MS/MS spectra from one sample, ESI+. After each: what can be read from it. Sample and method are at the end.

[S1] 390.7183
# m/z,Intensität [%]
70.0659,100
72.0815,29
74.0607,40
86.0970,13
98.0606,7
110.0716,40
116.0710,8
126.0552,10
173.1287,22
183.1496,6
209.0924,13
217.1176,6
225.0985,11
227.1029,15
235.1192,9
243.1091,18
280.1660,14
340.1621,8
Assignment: Small ions: 116.0710 C5H10NO2+, 86.0970 C5H12N+, 74.0607 C3H8NO+, 72.0815 C4H10N+, 70.0659 C4H8N+. Often a marker: 70.0659 (proline immonium); isomers are possible. Elutes at 8.6 min.

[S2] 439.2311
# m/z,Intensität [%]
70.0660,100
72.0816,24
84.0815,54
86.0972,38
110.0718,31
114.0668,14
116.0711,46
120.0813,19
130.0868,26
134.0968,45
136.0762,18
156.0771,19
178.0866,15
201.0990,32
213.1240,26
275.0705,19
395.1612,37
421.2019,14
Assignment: Small ions: 156.0771 C6H10N3O2+, 134.0968 C9H12N+, 120.0813 C8H10N+, 116.0711 C5H10NO2+, 86.0972 C5H12N+, 84.0815 C5H10N+, 72.0816 C4H10N+, 70.0660 C4H8N+. Often a marker: 120.0813 (phenylalanine immonium), 84.0815 (lysine or pipecolate immonium), 70.0660 (proline immonium); isomers are possible. Elutes at 8.8 min.

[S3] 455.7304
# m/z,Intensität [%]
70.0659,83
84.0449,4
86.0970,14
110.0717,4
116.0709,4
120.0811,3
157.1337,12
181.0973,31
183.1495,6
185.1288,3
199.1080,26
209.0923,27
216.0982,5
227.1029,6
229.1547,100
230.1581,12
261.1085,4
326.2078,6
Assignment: Small ions: 86.0970 C5H12N+, 70.0659 C4H8N+. Often a marker: 70.0659 (proline immonium); isomers are possible. Elutes at 8.8 min.

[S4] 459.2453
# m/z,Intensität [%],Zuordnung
70.0659,100,C4H8N+
72.0816,15,C4H10N+
74.0608,16,C3H8NO+
84.0815,15,C5H10N+
86.0971,57,C5H12N+
116.0711,43,C5H10NO2+
132.1023,15,C6H14NO2+
171.1132,25,C8H15N2O2+
185.0925,39,C8H13N2O3+
197.1291,16,C10H17N2O2+
199.1082,31,C9H15N2O3+
213.0875,45,C9H13N2O4+
215.1395,19,C10H19N2O3+
217.1187,19,C9H17N2O4+
227.1031,22,C10H15N2O4+
243.1342,23,C11H19N2O4+
328.1141,17,C13H18N3O7+
358.1981,18,C16H28N3O6+
Assignment: Tentative composition C20H35N4O8+. This ion alone may not settle the call. Estimated probability 0.55. Elutes at 8.7 min.

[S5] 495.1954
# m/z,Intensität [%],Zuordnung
70.0660,30,C4H8N+
84.0815,19,C5H10N+
86.0971,13,C5H12N+
110.0718,17,C5H8N3+
116.0711,16,C5H10NO2+
147.0590,41,C5H11N2OS+
149.0747,37,C5H13N2OS+
199.0542,12,
205.0470,17,
217.0646,36,
222.0734,24,
268.0790,76,
347.1213,55,
348.1045,20,
365.1321,100,C13H25N4O4S2+
456.7256,13,
457.2213,15,
477.1860,28,C19H33N4O6S2+ (H2O lost)
Assignment: C19H35N4O7S2+; most likely C19H34N4O7S2 as [M+H]+. No structure assigned. Estimated probability 0.80. Elutes at 8.5 min.
Candidates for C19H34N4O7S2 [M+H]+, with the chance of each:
  0.13 CC(C)(CO)C(O)C(=O)NCCC(=O)NCCSSCC(N)C(=O)N1CCCC1C(=O)O (in silico)
  0.87 none of these

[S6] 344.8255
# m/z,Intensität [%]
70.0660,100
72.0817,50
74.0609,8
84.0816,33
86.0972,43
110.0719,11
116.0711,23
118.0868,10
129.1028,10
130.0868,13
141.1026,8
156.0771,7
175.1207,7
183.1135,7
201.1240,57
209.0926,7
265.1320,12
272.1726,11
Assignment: Small ions: 118.0868 C5H12NO2+, 116.0711 C5H10NO2+, 86.0972 C5H12N+, 84.0816 C5H10N+, 74.0609 C3H8NO+, 72.0817 C4H10N+, 70.0660 C4H8N+. Often a marker: 86.0972 (leucine or isoleucine immonium), 84.0816 (lysine or pipecolate immonium), 70.0660 (proline immonium); isomers are possible. Elutes at 8.3 min.

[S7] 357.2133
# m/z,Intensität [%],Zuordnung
70.0660,83,C4H8N+
72.0817,30,C4H10N+
84.0452,15,C4H6NO+
84.0816,74,C5H10N+
86.0972,100,C5H12N+
87.0560,18,C3H7N2O+
88.0401,20,C3H6NO2+
110.0719,24,C5H8N3+
114.0668,28,C4H8N3O+
116.0712,53,C5H10NO2+
129.1028,25,C6H13N2O+
130.0868,26,C6H12NO2+
147.1132,23,C6H15N2O2+
152.0711,30,C8H10NO2+
156.0771,16,C6H10N3O2+
183.1136,16,C9H15N2O2+
200.1401,41,C9H18N3O2+
244.1663,43,C11H22N3O3+
Assignment: C16H29N4O5+; most likely C16H28N4O5 as [M+H]+. No structure assigned. A better scan would help confirm this. Estimated probability 0.70. Elutes at 8.3 min.

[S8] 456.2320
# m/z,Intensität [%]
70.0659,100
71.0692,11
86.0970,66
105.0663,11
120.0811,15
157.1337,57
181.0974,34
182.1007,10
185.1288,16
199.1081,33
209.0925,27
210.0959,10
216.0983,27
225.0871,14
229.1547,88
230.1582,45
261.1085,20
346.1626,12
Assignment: Candidate ion formulas, none certain: C25H34N3O3S+ (93% of fragment height). Small ions: 120.0811 C8H10N+, 105.0663 C3H9N2O2+, 86.0970 C5H12N+, 70.0659 C4H8N+. Often a marker: 86.0970 (leucine or isoleucine immonium), 70.0659 (proline immonium); isomers are possible. Elutes at 8.8 min.

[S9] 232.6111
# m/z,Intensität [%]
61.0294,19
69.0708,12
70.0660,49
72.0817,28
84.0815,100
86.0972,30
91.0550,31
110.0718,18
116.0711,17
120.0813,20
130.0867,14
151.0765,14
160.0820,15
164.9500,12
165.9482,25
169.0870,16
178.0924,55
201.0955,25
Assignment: No annotation. Elutes at 8.4 min.

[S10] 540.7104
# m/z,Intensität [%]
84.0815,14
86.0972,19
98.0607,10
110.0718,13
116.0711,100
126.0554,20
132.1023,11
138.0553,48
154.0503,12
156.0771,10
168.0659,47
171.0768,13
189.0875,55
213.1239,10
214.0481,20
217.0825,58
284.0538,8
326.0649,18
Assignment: Small ions: 171.0768 C7H11N2O3+, 156.0771 C6H10N3O2+, 116.0711 C5H10NO2+, 86.0972 C5H12N+, 84.0815 C5H10N+. Often a marker: 86.0972 (leucine or isoleucine immonium); isomers are possible. Elutes at 8.4 min.

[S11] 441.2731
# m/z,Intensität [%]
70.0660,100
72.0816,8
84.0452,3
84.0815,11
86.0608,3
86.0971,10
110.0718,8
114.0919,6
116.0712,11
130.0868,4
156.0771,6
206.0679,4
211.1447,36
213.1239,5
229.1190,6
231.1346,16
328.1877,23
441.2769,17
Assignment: Candidate ion formulas, none certain: C21H37N4O6+ (100% of fragment height). Small ions: 156.0771 C6H10N3O2+, 116.0712 C5H10NO2+, 86.0971 C5H12N+, 84.0815 C5H10N+, 72.0816 C4H10N+, 70.0660 C4H8N+. Often a marker: 70.0660 (proline immonium); isomers are possible. Elutes at 8.2 min.

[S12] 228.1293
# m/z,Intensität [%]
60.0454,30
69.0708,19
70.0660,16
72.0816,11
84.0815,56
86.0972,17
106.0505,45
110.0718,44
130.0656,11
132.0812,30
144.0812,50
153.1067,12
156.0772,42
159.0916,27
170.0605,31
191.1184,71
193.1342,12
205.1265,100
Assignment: Unassigned. Elutes at 8.2 min.

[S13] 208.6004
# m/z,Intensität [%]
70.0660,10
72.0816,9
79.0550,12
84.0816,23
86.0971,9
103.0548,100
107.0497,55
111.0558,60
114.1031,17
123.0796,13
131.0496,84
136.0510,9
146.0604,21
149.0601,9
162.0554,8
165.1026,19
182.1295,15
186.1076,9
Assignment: Unknown. Elutes at 8.6 min.

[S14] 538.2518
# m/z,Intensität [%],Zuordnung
70.0660,15,C4H8N+
72.0817,13,C4H10N+
84.0451,24,C4H6NO+
84.0816,7,C5H10N+
86.0972,6,C5H12N+
102.0556,22,C4H8NO2+
110.0719,6,C5H8N3+
116.0711,7,C5H10NO2+
118.0868,6,C5H12NO2+
129.0663,43,C5H9N2O2+
136.0760,100,C8H10NO+
147.0768,16,C5H11N2O3+
212.1037,10,C9H14N3O3+
223.0719,7,C10H11N2O4+
240.0985,32,C10H14N3O4+
241.0820,8,C10H13N2O5+
258.1092,13,C10H16N3O5+
281.1505,13,C14H21N2O4+
Assignment: Tentative composition C24H36N5O9+. Estimated probability 0.66. Elutes at 8.4 min.

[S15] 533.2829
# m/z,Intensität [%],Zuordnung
70.0659,100,C4H8N+
72.0816,10,C4H10N+
84.0451,7,C4H6NO+
84.0815,15,C5H10N+
86.0971,19,C5H12N+
110.0719,9,C5H8N3+
116.0711,12,C5H10NO2+
126.0554,16,C6H8NO2+
138.0553,16,C7H8NO2+
144.0659,15,C6H10NO3+
171.1132,37,C8H15N2O2+
181.0498,7,C9H9O4+
186.0766,11,C8H12NO4+
199.1082,56,C9H15N2O3+
217.1183,11,C9H17N2O4+
233.1501,34,C10H21N2O4+
298.1228,12,
330.2031,25,C15H28N3O5+
Assignment: Tentative composition C23H41N4O10+. Estimated probability 0.83. Elutes at 8.5 min.
Candidates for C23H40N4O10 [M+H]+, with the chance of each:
  0.05 CCC(C)C(NC(=O)C(NC(=O)C1CCCN1)C(C)OC1OC(CO)C(O)C(O)C1NC(C)=O)C(=O)O (in silico)
  0.04 CC(=O)NC1C(OC(C)C(NC(=O)C2CCCN2)C(=O)NC(CC(C)C)C(=O)O)OC(CO)C(O)C1O (in silico)
  0.04 CC(=O)NC1C(OC(C)C(NC(=O)C2CCCN2C(=O)C(N)CC(C)C)C(=O)O)OC(CO)C(O)C1O (in silico)
  0.87 none of these

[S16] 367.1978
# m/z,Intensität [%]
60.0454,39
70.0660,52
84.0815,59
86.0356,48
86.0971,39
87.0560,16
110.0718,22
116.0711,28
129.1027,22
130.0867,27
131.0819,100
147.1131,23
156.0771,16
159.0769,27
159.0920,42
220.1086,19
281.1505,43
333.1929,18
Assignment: Candidate ion formulas, none certain: C17H27N4O5+ (100% of fragment height). Small ions: 159.0920 C10H11N2+, 159.0769 C6H11N2O3+, 156.0771 C6H10N3O2+, 147.1131 C6H15N2O2+, 131.0819 C5H11N2O2+, 116.0711 C5H10NO2+, 87.0560 C3H7N2O+, 86.0971 C5H12N+, 84.0815 C5H10N+, 70.0660 C4H8N+, 60.0454 C2H6NO+. Often a marker: 159.0920 (tryptophan immonium), 86.0971 (leucine or isoleucine immonium), 84.0815 (lysine or pipecolate immonium); isomers are possible. Elutes at 8.7 min.

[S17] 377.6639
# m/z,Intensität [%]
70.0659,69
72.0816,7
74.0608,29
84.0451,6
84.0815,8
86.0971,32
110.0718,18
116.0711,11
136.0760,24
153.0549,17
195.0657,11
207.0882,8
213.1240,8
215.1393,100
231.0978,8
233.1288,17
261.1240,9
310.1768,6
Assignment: Small ions: 116.0711 C5H10NO2+, 86.0971 C5H12N+, 84.0815 C5H10N+, 84.0451 C4H6NO+, 74.0608 C3H8NO+, 72.0816 C4H10N+, 70.0659 C4H8N+. Often a marker: 86.0971 (leucine or isoleucine immonium), 70.0659 (proline immonium); isomers are possible. Elutes at 8.6 min.

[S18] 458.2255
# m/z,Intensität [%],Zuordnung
70.0660,100,C4H8N+
72.0817,13,C4H10N+
84.0815,24,C5H10N+
86.0972,24,C5H12N+
110.0719,13,C5H8N3+
116.0711,20,C5H10NO2+
122.0717,13,C6H8N3+
126.0554,12,C6H8NO2+
138.0554,25,C7H8NO2+
195.0771,21,C9H11N2O3+
212.1049,15,C9H14N3O3+
213.0876,27,C9H13N2O4+
292.0940,12,C15H16O6+•
310.1038,15,C13H16N3O6+
328.1149,14,C13H18N3O7+
329.1287,40,
336.1565,14,C16H22N3O5+
424.1731,14,
Assignment: C19H32N5O8+; most likely C19H31N5O8 as [M+H]+. No structure assigned. A better scan would help confirm this. Estimated probability 0.82. Elutes at 8.1 min.

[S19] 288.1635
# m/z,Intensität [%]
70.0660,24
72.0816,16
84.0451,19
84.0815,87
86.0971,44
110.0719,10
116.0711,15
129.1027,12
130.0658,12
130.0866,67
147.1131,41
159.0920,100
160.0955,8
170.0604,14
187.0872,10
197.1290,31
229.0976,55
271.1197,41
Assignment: Small ions: 147.1131 C6H15N2O2+, 116.0711 C5H10NO2+, 86.0971 C5H12N+, 84.0815 C5H10N+, 84.0451 C4H6NO+, 72.0816 C4H10N+, 70.0660 C4H8N+. Often a marker: 86.0971 (leucine or isoleucine immonium), 84.0815 (lysine or pipecolate immonium), 84.0451 (glutamate or glutamine fragment); isomers are possible. Elutes at 8.6 min.

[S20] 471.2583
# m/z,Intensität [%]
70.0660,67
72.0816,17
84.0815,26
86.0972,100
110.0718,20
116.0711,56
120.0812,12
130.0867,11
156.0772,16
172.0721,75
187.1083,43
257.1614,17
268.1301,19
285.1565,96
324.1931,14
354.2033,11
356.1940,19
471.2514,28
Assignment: Small ions: 172.0721 C6H10N3O3+, 156.0772 C6H10N3O2+, 120.0812 C8H10N+, 116.0711 C5H10NO2+, 86.0972 C5H12N+, 84.0815 C5H10N+, 72.0816 C4H10N+, 70.0660 C4H8N+. Often a marker: 86.0972 (leucine or isoleucine immonium), 84.0815 (lysine or pipecolate immonium), 70.0660 (proline immonium); isomers are possible. Elutes at 8.2 min.

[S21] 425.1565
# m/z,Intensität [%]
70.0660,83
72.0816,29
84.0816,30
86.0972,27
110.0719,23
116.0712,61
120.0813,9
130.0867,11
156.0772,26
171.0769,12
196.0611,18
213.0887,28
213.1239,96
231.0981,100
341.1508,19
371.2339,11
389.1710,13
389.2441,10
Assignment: Small ions: 171.0769 C7H11N2O3+, 156.0772 C6H10N3O2+, 120.0813 C8H10N+, 116.0712 C5H10NO2+, 86.0972 C5H12N+, 84.0816 C5H10N+, 72.0816 C4H10N+, 70.0660 C4H8N+. Often a marker: 86.0972 (leucine or isoleucine immonium), 84.0816 (lysine or pipecolate immonium), 70.0660 (proline immonium); isomers are possible. Elutes at 8.7 min.

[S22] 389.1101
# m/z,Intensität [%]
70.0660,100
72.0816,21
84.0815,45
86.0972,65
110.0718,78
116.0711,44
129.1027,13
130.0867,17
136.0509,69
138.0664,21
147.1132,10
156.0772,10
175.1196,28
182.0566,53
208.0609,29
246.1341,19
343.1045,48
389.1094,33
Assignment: Candidate ion formulas, none certain: C17H17N4O7+ (96% of fragment height). Neutral losses: CH2O2 to 343.1045. Small ions: 156.0772 C6H10N3O2+, 147.1132 C6H15N2O2+, 138.0664 C6H8N3O+, 116.0711 C5H10NO2+, 86.0972 C5H12N+, 84.0815 C5H10N+, 72.0816 C4H10N+, 70.0660 C4H8N+. Often a marker: 86.0972 (leucine or isoleucine immonium), 84.0815 (lysine or pipecolate immonium), 70.0660 (proline immonium); isomers are possible. Elutes at 8.6 min.

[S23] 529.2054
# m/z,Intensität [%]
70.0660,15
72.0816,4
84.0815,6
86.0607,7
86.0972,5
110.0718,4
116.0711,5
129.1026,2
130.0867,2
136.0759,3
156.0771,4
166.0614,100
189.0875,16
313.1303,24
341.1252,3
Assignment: Small ions: 86.0972 C5H12N+, 86.0607 C4H8NO+, 84.0815 C5H10N+, 70.0660 C4H8N+. Often a marker: 70.0660 (proline immonium); isomers are possible. Elutes at 8.1 min.

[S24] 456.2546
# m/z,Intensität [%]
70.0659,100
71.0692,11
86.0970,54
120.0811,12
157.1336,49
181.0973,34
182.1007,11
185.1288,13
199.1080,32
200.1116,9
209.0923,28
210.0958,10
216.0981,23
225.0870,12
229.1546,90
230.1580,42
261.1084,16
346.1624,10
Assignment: Small ions: 120.0811 C8H10N+, 86.0970 C5H12N+, 70.0659 C4H8N+. Often a marker: 86.0970 (leucine or isoleucine immonium), 70.0659 (proline immonium); isomers are possible. Elutes at 8.8 min.

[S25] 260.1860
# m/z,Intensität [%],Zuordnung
56.0504,7,C3H6N+
74.0607,100,C3H8NO+
84.0814,5,C5H10N+
86.0970,5,C5H12N+
120.0812,2,
132.1022,2,
198.0668,3,
214.0614,6,
232.0717,38,
233.0749,3,
242.1753,3,
260.1865,4,C13H26NO4+ precursor
Assignment: Tentative composition C13H26NO4+. Estimated probability 0.63. Elutes at 8.9 min.

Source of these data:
Source: Mus musculus
Mass spectrometer: Q-Exactive
Study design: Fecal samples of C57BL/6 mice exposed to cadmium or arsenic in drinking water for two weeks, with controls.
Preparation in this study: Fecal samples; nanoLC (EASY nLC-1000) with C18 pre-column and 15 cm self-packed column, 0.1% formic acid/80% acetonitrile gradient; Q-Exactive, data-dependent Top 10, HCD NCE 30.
This injection: medium: drinking water; method: nanoLC Q-Exactive positive DDA; material: feces; time: 2 weeks exposure; strain: C57BL/6
Dataset: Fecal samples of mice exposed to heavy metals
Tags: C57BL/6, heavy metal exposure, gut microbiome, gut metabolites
